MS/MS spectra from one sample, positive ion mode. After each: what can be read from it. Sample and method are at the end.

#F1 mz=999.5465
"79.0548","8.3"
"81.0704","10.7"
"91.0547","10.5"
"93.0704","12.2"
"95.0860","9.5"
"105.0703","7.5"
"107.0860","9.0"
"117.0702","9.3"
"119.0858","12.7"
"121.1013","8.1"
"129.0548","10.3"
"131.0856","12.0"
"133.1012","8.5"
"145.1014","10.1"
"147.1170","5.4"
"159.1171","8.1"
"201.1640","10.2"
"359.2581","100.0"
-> Ion formula C50H85N2O14P2+; adduct and structure open. Another ion of the same compound would help confirm this. RT 14.7 min.

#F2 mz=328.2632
"67.0550","9.1" <C5H7+>
"69.0704","4.8" <C5H9+>
"79.0548","9.4" <C6H7+>
"81.0705","9.7" <C6H9+>
"86.0607","5.6" <C4H8NO+>
"91.0549","6.3" <C7H7+>
"93.0704","10.1" <C7H9+>
"95.0859","11.8" <C7H11+>
"98.0605","25.5" <C5H8NO+>
"98.9845","17.3"
"105.0704","8.7" <C8H9+>
"107.0859","6.1" <C8H11+>
"131.0858","4.7" <C10H11+>
"133.1018","4.7" <C10H13+>
"135.1169","6.7" <C10H15+>
"145.1008","5.2" <C11H13+>
"152.1070","6.3" <C9H14NO+>
"328.2638","100.0" <C22H34NO+ (precursor)>
-> Ion C22H34NO+, likely [M+H]+ of C22H33NO; structure open. RT 14.7 min.
Structure candidates for C22H33NO [M+H]+, most likely first: CCC=CCC=CCC=CCC=CCC=CCCCC1=NCCO1 (in silico) (0.14); something else (0.86)

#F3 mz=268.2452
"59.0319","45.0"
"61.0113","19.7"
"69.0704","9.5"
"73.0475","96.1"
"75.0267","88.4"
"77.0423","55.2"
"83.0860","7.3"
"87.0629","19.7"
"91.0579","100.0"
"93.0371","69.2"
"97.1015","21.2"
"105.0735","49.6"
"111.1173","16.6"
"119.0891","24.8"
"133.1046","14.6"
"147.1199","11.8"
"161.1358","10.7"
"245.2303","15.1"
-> Formula: undetermined. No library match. RT 14.7 min.

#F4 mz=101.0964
"55.0550","68.7" <C4H7+>
"56.9655","2.9"
"57.0706","2.9"
"59.0499","10.1" <C3H7O+>
"60.0451","3.7"
"83.0861","100.0" <C6H11+>
"101.0964","19.3" <C6H13O+ (precursor)>
-> Ion C6H13O+, likely [M+H]+ of C6H12O; structure open. RT 14.7 min.
Structure candidates for C6H12O [M+H]+, most likely first: Ethyl isopropyl ketone, CCC(=O)C(C)C (0.12); Methyl isobutyl ketone, CC(=O)CC(C)C (0.03); something else (0.85)

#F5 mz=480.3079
"55.0551","5.2" <C4H7+>
"57.0344","7.9" <C3H5O+>
"57.0707","8.2" <C4H9+>
"67.0549","6.1" <C5H7+>
"69.0706","13.1" <C5H9+>
"71.0863","5.2" <C5H11+>
"81.0704","15.2" <C6H9+>
"83.0861","17.2" <C6H11+>
"86.0972","6.5" <C5H12N+>
"95.0861","17.2" <C7H11+>
"97.1017","13.4" <C7H13+>
"104.1074","28.0" <C5H14NO+>
"109.1015","9.7" <C8H13+>
"111.1173","5.7" <C8H15+>
"121.1018","6.7" <C9H13+>
"135.1171","7.9" <C10H15+>
"184.0735","43.3" <C5H15NO4P+>
"339.2896","100.0"
-> Ion formula C23H47NO7P+; adduct and structure open. Class: Glycerophospholipids. RT 14.8 min.

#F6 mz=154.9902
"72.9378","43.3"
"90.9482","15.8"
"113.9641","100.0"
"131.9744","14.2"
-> Reads as inorganic or metal-containing ion. RT 14.8 min.

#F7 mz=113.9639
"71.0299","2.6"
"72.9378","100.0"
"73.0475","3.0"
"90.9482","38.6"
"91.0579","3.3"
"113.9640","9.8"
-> Probably not a sample metabolite as such: iron adduct ion, FeC2H4NO+. RT 14.8 min.

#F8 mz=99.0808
"53.0030","2.0"
"53.0393","4.4" <C4H5+>
"55.0550","12.7" <C4H7+>
"56.9656","9.1"
"57.0342","4.1" <C3H5O+>
"57.9356","7.9"
"71.0499","2.5"
"79.0549","29.9"
"81.0705","100.0" <C6H9+>
"87.0048","5.5"
"88.0048","10.1"
"97.0103","2.4"
"99.0809","28.4" <C6H11O+ (precursor)>
-> Ion C6H11O+, likely [M+H]+ of C6H10O; structure open. RT 14.8 min.
Structure candidates for C6H10O [M+H]+, most likely first: Cyclohexanone, O=C1CCCCC1 (0.10); something else (0.90)

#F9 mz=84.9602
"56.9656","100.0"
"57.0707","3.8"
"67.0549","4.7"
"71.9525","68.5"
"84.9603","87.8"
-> Reads as inorganic or metal-containing ion. RT 14.8 min.

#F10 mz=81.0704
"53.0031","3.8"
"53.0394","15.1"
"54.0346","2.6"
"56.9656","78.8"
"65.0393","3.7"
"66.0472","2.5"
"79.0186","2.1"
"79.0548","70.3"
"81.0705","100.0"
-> Neutral losses: C2H4 to 53.0394. Low-mass fragments fit 79.0548 C6H7+. Formula: undetermined. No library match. RT 14.8 min.

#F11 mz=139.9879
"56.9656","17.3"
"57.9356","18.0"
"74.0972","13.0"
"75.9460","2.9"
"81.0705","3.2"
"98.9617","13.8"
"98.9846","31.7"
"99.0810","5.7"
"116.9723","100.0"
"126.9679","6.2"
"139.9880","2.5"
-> Reads as inorganic or metal-containing ion. RT 14.8 min.

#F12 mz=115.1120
"52.9859","3.6"
"55.0550","100.0" <C4H7+>
"55.9352","4.1"
"57.0706","7.1" <C4H9+>
"57.9356","4.0"
"59.0499","58.5" <C3H7O+>
"69.0707","8.4" <C5H9+>
"71.0298","8.0"
"72.9378","26.9"
"73.0654","8.8" <C4H9O+>
"73.9381","14.9"
"74.9316","9.4"
"74.9384","22.6"
"81.9345","3.6"
"90.9482","9.6"
"91.9489","8.9"
"92.9486","11.3"
"97.1016","4.6" <C7H13+>
-> Ion C7H15O+, likely [M+H]+ of C7H14O; structure open. RT 14.9 min.
Structure candidates for C7H14O [M+H]+, most likely first: 5-Methyl-2-hexanone, CC(=O)CCC(C)C (0.20); Heptanal, CCCCCCC=O (0.09); 4-methyl-2-hexanone, CCC(C)CC(C)=O (0.06); 3-Heptanone, CCCCC(=O)CC (0.05); 5-Methylhexan-3-one, CCC(=O)CC(C)C (0.03); something else (0.57)

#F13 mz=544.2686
"60.0452","5.7" <C2H6NO+>
"67.0550","5.7" <C5H7+>
"81.0705","6.5" <C6H9+>
"86.0971","9.5" <C5H12N+>
"88.0400","38.1" <C3H6NO2+>
"91.0547","7.4" <C7H7+>
"93.0705","7.8" <C7H9+>
"95.0862","7.9" <C7H11+>
"98.9845","11.7" <H4O4P+>
"104.1072","5.5" <C5H14NO+>
"106.0504","21.4" <C3H8NO3+>
"131.0857","8.9" <C10H11+>
"145.1013","6.3" <C11H13+>
"167.9800","7.3"
"184.0736","100.0" <C5H15NO4P+>
"185.0771","32.7"
"186.0779","19.8"
"483.1876","11.7"
-> Probably LPS 20:5, C26H42NO9P, as [M+H]+. RT 14.9 min.

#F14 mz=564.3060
"69.0707","3.3"
"79.0552","4.7" <C6H7+>
"81.0707","4.0" <C6H9+>
"86.0971","26.7" <C5H12N+>
"91.0543","3.6"
"93.0708","3.9"
"95.0861","4.7" <C7H11+>
"104.1075","4.4" <C5H14NO+>
"107.0863","3.3"
"119.0857","4.8" <C9H11+>
"129.0550","3.9"
"143.1452","3.7"
"146.9819","100.0" <C2H5NaO4P+>
"184.0737","11.0"
"327.0699","3.3"
"359.2588","12.2" <C23H35O3+>
"381.2402","16.7"
"505.2321","6.7"
-> Probably LPC 20:5, C28H48NO7P, as [M+Na]+. RT 14.9 min.

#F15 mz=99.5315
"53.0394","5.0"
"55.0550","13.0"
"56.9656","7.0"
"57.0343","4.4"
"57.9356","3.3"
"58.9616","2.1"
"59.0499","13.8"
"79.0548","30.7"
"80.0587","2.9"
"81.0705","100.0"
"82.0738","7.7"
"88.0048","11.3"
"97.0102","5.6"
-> Formula: undetermined. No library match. RT 14.9 min.

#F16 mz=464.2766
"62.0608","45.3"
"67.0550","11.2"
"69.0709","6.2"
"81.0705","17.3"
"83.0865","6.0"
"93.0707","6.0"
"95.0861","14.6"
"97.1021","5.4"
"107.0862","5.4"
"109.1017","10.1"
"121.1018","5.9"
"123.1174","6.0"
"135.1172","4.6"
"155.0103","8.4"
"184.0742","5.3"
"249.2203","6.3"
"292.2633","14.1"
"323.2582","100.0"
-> Ion formula C22H43NO7P+; adduct and structure open. RT 15.0 min.

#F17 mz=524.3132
"67.0549","3.4"
"71.0736","4.9"
"79.0549","3.7"
"81.0704","2.3"
"86.0970","100.0" <C5H12N+>
"91.0547","4.4" <C7H7+>
"93.0704","3.7"
"95.0860","2.7"
"117.0703","2.1"
"119.0860","2.5"
"125.0000","27.1" <C2H6O4P+>
"131.0857","2.8"
"163.0155","16.7" <C5H8O4P+>
"181.0261","28.8" <C5H10O5P+>
"184.0735","8.9" <C5H15NO4P+>
"235.0370","2.8"
"524.3142","36.8" <C28H47NO6P+ (precursor)>
-> Ion formula probably C28H47NO6P+. RT 15.0 min.
Structure candidates for C28H47NO6P [M]+, most likely first: CCC=CCC=CCC=CCC=CCC=CCCCC(=O)OC=CCOP(=O)(O)OCC[N+](C)(C)C (0.24); something else (0.76)

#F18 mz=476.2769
"62.0608","46.0" <C2H8NO+>
"67.0550","19.0" <C5H7+>
"79.0548","11.0" <C6H7+>
"81.0705","30.2" <C6H9+>
"83.0862","7.1" <C6H11+>
"91.0545","7.3" <C7H7+>
"93.0703","24.3" <C7H9+>
"95.0860","24.7" <C7H11+>
"105.0704","7.0" <C8H9+>
"107.0860","12.9" <C8H11+>
"109.1016","8.2" <C8H13+>
"121.1017","16.7" <C9H13+>
"133.1018","9.3" <C10H13+>
"147.1171","7.9" <C11H15+>
"163.1482","9.5" <C12H19+>
"184.0732","16.9" <C5H15NO4P+>
"304.2621","18.8"
"335.2581","100.0"
-> Ion formula C23H43NO7P+; adduct and structure open. RT 15.0 min.

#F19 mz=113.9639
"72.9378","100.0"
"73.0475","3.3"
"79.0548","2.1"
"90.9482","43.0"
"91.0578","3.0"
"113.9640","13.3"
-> Probably not a sample metabolite as such: iron adduct ion, FeC2H4NO+. RT 15.0 min.

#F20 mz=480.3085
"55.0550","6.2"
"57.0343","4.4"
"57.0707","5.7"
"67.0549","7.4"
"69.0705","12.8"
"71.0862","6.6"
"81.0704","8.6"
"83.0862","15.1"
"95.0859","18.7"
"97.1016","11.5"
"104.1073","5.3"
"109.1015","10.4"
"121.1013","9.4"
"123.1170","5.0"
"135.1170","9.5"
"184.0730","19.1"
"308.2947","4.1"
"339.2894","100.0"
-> Ion formula C23H47NO7P+; adduct and structure open. RT 15.0 min.

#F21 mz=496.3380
"58.0659","13.8" <C3H8N+>
"72.0815","9.7" <C4H10N+>
"86.0973","5.3" <C5H12N+>
"95.0614","7.3" <C5H7N2+>
"110.0717","18.5" <C5H8N3+>
"121.0760","7.3" <C7H9N2+>
"136.0871","100.0" <C7H10N3+>
"178.0976","65.0" <C9H12N3O+>
"182.0928","57.0" <C8H12N3O2+>
"184.0732","28.4" <C7H10N3O3+>
"206.0930","16.9" <C10H12N3O2+>
"224.1031","90.7" <C10H14N3O3+>
"362.3171","25.2" <C22H40N3O+>
"390.3123","12.3" <C23H40N3O2+>
"408.3238","29.8" <C23H42N3O3+>
"450.3298","5.0"
"454.3279","5.2" <C24H44N3O5+>
"478.1743","15.6"
-> Ion formula probably C26H46N3O6+. RT 15.0 min.

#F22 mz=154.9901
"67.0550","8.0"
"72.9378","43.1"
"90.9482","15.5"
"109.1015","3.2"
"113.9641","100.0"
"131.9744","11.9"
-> Reads as inorganic or metal-containing ion. RT 15.0 min.

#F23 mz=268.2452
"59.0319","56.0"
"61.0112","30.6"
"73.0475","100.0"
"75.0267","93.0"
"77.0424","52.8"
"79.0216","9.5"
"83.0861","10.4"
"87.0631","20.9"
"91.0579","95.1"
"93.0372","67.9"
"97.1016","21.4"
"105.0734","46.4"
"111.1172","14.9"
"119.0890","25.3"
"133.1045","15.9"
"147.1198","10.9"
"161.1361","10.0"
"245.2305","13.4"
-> Formula: undetermined. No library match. RT 15.1 min.

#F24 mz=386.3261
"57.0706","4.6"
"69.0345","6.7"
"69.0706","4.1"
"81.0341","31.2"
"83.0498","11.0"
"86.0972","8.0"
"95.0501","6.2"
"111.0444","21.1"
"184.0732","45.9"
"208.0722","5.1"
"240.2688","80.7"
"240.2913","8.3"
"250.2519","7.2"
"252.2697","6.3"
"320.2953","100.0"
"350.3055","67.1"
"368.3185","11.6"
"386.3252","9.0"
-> Neutral losses: 2 H2O to 350.3055, C6H10O4 to 240.2688. Low-mass fragments fit 111.0444 C6H7O2+, 95.0501 C6H7O+, 86.0972 C5H12N+, 83.0498 C5H7O+, 81.0341 C5H5O+. Formula: undetermined. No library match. RT 15.1 min.

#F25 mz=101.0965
"55.0550","70.9" <C4H7+>
"56.9657","3.4"
"57.0708","3.7"
"59.0499","9.0" <C3H7O+>
"60.0454","3.6"
"83.0861","100.0" <C6H11+>
"101.0965","19.9" <C6H13O+ (precursor)>
-> Ion C6H13O+, likely [M+H]+ of C6H12O; structure open. RT 15.1 min.
Structure candidates for C6H12O [M+H]+, most likely first: Ethyl isopropyl ketone, CCC(=O)C(C)C (0.12); Methyl isobutyl ketone, CC(=O)CC(C)C (0.03); something else (0.85)

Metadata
Organism: Caenorhabditis elegans
Acquired on: Q Exactive HF
Method: MS2 acquisition: top5
Material: worm body (endo-metabolome)
Genotype: glo-1 null mutant
Data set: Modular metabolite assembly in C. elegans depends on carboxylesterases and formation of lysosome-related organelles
